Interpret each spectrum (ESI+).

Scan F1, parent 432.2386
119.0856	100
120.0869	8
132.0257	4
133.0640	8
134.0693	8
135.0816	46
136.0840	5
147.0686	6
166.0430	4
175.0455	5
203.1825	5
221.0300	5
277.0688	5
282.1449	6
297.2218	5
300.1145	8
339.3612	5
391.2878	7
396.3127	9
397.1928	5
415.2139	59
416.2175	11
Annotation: Ion formula probably C24H34NO6+. Elutes at 383 s.
Fragment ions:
- 119.0856 = C9H11+
- 133.0640 = C9H9O+
- 135.0816 = C9H11O+
- 297.2218 = C21H29O+
- 415.2139 = C24H31O6+ loss of NH3

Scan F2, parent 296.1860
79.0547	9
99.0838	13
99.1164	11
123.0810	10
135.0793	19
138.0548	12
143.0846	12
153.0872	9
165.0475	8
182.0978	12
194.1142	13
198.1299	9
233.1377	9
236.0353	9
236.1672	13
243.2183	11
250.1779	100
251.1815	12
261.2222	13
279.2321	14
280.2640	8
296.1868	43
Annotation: C16H26NO4+; most likely C16H25NO4 as [M+H]+. No structure assigned. Elutes at 384 s.

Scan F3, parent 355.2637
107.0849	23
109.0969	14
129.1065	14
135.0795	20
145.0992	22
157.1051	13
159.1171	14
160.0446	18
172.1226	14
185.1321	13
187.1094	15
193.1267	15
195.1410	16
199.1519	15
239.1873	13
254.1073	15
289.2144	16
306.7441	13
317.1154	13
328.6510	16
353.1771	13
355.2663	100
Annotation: Ion formula probably C24H35O2+. Some main peaks are unassigned, so the spectrum may be mixed. Elutes at 387 s.

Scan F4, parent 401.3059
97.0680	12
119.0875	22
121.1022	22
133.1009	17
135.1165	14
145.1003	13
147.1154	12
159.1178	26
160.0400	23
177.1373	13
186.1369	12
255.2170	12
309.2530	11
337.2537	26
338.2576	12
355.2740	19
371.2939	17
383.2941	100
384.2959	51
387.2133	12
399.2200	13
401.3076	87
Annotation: The ion is C26H41O3+. Elutes at 390 s.

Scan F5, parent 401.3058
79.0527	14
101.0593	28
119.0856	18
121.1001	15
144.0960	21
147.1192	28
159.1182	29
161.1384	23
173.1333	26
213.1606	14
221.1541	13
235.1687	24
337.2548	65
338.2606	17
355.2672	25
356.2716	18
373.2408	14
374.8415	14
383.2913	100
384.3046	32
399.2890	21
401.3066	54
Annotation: C26H41O3+; most likely C26H44O5 as [M+H-2H2O]+. No structure assigned. Elutes at 391 s.

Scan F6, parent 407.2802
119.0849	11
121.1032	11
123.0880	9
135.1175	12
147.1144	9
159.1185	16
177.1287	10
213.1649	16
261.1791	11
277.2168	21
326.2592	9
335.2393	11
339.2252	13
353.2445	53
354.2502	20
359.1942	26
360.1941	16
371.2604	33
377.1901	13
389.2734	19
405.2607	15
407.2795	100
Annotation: The ion is C24H39O5+. Elutes at 392 s.

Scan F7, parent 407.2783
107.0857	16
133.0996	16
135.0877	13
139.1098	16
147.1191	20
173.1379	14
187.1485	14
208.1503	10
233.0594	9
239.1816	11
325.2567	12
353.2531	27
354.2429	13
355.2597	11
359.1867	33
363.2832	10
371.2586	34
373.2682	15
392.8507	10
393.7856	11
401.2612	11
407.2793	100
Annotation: Ion formula probably C24H39O5+. Some main peaks are unassigned, so the spectrum may be mixed. Elutes at 393 s.

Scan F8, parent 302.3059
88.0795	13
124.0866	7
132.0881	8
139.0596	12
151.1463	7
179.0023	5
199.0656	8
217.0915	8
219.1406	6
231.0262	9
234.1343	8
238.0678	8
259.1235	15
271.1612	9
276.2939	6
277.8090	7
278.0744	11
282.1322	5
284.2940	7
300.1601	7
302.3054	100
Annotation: Ion formula probably C18H40NO2+. Elutes at 397 s.

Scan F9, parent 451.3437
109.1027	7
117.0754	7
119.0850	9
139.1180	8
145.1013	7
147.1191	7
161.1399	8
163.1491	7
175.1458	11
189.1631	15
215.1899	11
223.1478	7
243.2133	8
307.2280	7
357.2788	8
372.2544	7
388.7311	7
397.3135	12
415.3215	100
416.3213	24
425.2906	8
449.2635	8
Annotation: Ion formula probably C27H47O5+. Elutes at 398 s.
Fragment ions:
- 109.1027 = C8H13+
- 119.0850 = C9H11+
- 145.1013 = C11H13+
- 163.1491 = C12H19+
- 189.1631 = C14H21+
- 223.1478 = C17H19+
- 243.2133 = C18H27+
- 307.2280 = C19H31O3+
- 357.2788 = C24H37O2+ loss of C3H10O3
- 397.3135 = C27H41O2+ loss of 3 H2O
- 415.3215 = C27H43O3+ loss of 2 H2O

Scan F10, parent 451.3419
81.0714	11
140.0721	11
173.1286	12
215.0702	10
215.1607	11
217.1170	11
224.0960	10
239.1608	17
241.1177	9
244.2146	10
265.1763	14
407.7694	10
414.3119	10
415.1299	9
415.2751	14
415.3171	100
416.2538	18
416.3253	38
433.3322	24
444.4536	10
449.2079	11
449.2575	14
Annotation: Ion formula probably C27H47O5+. Elutes at 399 s.

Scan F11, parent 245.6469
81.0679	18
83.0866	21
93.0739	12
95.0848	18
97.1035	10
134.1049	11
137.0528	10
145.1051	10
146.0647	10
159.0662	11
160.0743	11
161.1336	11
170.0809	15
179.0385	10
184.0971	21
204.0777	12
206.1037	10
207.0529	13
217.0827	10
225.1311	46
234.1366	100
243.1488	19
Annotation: Unassigned. Elutes at 403 s.

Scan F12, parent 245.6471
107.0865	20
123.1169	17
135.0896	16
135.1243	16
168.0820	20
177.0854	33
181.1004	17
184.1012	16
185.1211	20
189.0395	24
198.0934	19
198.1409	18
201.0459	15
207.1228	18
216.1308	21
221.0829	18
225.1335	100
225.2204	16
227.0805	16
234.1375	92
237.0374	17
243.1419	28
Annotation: Not annotated. Elutes at 404 s.

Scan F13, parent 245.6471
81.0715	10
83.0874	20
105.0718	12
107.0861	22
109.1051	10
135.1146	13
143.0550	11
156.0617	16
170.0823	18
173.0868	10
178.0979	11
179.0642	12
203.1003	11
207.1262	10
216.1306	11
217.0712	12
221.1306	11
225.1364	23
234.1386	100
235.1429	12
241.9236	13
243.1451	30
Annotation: Unknown. Elutes at 405 s.

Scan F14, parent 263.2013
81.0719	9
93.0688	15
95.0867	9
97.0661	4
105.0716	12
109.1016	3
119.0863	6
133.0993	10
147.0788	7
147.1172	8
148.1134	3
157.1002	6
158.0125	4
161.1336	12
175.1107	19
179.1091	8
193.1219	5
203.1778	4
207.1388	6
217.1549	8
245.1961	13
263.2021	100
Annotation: The ion is C17H27O2+. Elutes at 405 s.

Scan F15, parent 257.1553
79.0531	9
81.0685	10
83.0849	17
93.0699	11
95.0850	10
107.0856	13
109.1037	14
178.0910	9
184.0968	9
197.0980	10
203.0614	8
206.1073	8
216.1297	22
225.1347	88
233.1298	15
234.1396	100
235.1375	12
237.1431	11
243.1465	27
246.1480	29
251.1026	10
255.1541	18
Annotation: Low-mass fragments fit 107.0856 C8H11+, 93.0699 C7H9+, 83.0849 C6H11+. Elutes at 405 s.

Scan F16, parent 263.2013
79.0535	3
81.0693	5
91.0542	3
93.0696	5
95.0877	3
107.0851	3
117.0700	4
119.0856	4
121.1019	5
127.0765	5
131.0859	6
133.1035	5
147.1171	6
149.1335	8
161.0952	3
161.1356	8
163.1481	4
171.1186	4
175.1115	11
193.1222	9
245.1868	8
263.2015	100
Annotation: A weak lead: FA 17:4, C17H26O2, [M+H]+. Elutes at 405 s.
Fragment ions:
- 79.0535 = C6H7+
- 81.0693 = C6H9+
- 91.0542 = C7H7+
- 93.0696 = C7H9+
- 107.0851 = C8H11+
- 117.0700 = C9H9+
- 119.0856 = C9H11+
- 121.1019 = C9H13+
- 127.0765 = C7H11O2+
- 131.0859 = C10H11+
- 147.1171 = C11H15+
- 149.1335 = C11H17+
- 161.0952 = C11H13O+
- 163.1481 = C12H19+
- 175.1115 = C12H15O+ loss of C5H12O
- 193.1222 = C12H17O2+ loss of C5H10
- 263.2015 = C17H27O2+ precursor

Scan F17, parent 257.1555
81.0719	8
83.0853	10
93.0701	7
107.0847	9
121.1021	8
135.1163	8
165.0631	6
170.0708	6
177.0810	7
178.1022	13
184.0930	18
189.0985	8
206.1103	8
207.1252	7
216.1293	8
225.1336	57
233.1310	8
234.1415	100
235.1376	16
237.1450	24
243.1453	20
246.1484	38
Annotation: Low-mass fragments fit 121.1021 C9H13+, 93.0701 C7H9+, 83.0853 C6H11+. Elutes at 405 s.

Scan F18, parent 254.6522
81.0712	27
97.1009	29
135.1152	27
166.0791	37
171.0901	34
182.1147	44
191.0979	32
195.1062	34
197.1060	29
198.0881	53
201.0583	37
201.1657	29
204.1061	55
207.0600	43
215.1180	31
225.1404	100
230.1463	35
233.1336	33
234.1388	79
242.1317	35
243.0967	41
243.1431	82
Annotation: Unassigned. Elutes at 406 s.

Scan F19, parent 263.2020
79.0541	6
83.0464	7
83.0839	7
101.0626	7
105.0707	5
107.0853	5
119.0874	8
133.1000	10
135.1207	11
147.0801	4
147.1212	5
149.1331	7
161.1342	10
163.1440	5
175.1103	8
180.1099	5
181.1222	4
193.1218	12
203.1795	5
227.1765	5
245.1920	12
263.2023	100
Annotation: The ion is C17H27O2+. Elutes at 406 s.

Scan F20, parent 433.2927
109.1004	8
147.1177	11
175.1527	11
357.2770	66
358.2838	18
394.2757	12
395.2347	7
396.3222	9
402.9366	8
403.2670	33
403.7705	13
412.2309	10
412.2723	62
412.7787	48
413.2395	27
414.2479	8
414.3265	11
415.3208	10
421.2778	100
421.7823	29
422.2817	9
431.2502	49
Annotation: Ion formula probably C24H42NaO5+. This ion alone may not settle the call. Some main peaks are unassigned, so the spectrum may be mixed. Elutes at 407 s.

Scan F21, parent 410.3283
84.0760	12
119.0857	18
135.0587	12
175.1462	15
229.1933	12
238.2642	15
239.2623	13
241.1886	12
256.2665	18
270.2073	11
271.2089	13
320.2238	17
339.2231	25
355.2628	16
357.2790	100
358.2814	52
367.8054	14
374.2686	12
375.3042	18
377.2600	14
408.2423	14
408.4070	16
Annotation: Ion formula probably C24H44NO4+. Some main peaks are unassigned, so the spectrum may be mixed. Elutes at 408 s.

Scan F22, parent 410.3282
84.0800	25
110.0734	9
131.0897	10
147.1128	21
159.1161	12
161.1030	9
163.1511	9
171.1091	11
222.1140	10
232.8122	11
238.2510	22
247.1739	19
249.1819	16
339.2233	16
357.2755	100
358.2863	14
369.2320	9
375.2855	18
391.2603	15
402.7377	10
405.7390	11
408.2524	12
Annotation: Ion formula probably C24H44NO4+. Elutes at 409 s.

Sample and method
Organism: Mus musculus
Mass spectrometer: maXis
Extract: ethanol-water (9:1)
Material: feces
Method: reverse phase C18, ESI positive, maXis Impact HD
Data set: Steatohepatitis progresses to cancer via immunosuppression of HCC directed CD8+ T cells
